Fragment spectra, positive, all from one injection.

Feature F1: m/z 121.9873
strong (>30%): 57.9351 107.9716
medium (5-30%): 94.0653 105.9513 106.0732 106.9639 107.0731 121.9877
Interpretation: Likely inorganic or metal-containing ion. Confidence 0.80. Retention 19.6 min.

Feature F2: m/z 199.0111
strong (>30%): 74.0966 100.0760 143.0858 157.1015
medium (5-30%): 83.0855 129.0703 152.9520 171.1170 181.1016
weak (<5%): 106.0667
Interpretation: Likely nickel adduct ion: NiC4H13O5+. This scan alone may not settle the call. Confidence 0.72. Retention 19.5 min.

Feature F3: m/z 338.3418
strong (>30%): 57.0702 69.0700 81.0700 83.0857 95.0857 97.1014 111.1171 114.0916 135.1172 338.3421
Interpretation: Likely formula C22H43NO ([M+H]+, ion C22H44NO+). Likely class: Fatty Acyls. Confidence 0.95. Retention 19.5 min.
Peak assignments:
  338.3421: C22H44NO+ precursor
  135.1172: C10H15+
  114.0916: C6H12NO+
  111.1171: C8H15+
  97.1014: C7H13+
  95.0857: C7H11+
  83.0857: C6H11+
  81.0700: C6H9+
  69.0700: C5H9+
  57.0702: C4H9+

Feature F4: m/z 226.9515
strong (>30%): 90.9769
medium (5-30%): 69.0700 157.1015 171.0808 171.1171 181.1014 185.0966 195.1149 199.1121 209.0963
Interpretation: Likely salt cluster ion: C3HO4F3Na3+. Confidence 0.97. Retention 19.4 min.

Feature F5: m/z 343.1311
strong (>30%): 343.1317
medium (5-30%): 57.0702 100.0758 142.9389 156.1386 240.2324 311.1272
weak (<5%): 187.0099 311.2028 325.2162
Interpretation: Tentative composition C18H24KO4+. Another ion of the same compound would help confirm this. Retention 19.3 min.

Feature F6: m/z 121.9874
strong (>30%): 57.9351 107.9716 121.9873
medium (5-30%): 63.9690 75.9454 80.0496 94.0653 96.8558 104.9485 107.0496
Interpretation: Likely inorganic or metal-containing ion. Confidence 0.80. Retention 19.4 min.

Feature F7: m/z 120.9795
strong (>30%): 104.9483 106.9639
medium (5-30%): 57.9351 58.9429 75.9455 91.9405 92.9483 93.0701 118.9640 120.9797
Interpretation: Likely inorganic or metal-containing ion. Confidence 0.80. Retention 19.4 min.

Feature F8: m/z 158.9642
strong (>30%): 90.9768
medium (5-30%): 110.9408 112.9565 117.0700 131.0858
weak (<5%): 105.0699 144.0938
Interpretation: Likely inorganic or metal-containing ion. Confidence 0.80. Retention 19.5 min.

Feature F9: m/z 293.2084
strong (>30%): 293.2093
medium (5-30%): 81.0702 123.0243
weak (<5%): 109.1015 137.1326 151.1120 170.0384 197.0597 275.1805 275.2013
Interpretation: Tentative composition C16H30NaO3+. Another ion of the same compound would help confirm this. Retention 19.5 min.

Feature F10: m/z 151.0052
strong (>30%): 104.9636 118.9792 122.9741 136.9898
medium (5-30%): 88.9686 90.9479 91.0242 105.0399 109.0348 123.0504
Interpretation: Likely iron adduct ion: FeC3H11O3+. Confidence 0.97. Retention 19.3 min.

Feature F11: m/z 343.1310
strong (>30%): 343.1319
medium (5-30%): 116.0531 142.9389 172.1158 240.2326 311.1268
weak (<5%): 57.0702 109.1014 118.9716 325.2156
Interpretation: Small ions: 109.1014 C8H13+, 57.0702 C4H9+. Retention 19.5 min.

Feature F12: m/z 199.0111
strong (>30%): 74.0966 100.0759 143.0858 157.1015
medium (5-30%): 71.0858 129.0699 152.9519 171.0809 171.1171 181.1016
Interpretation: Likely nickel adduct ion: NiC4H13O5+. This scan alone may not settle the call. Confidence 0.72. Retention 19.3 min.

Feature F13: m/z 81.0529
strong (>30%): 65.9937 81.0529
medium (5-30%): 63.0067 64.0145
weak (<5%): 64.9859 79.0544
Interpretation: Tentative composition C5H6N+. The selected precursor is its M+1 isotope peak. Retention 19.4 min.

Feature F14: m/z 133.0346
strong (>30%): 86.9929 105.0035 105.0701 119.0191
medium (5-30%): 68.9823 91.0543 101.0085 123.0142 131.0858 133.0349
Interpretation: Likely magnesium adduct ion: MgC3H9O4+. Confidence 0.83. Retention 19.4 min.

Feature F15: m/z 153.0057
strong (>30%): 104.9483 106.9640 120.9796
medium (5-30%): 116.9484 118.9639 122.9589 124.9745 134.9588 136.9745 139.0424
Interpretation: Likely inorganic or metal-containing ion. Confidence 0.80. Retention 19.4 min.

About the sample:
Acquired on: Q Exactive HF
Setting: river, Luxembourg monitoring
Material: river surface water
Extract: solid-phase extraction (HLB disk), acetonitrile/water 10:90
Method: LC-HRMS Q Exactive HF, positive mode
Study: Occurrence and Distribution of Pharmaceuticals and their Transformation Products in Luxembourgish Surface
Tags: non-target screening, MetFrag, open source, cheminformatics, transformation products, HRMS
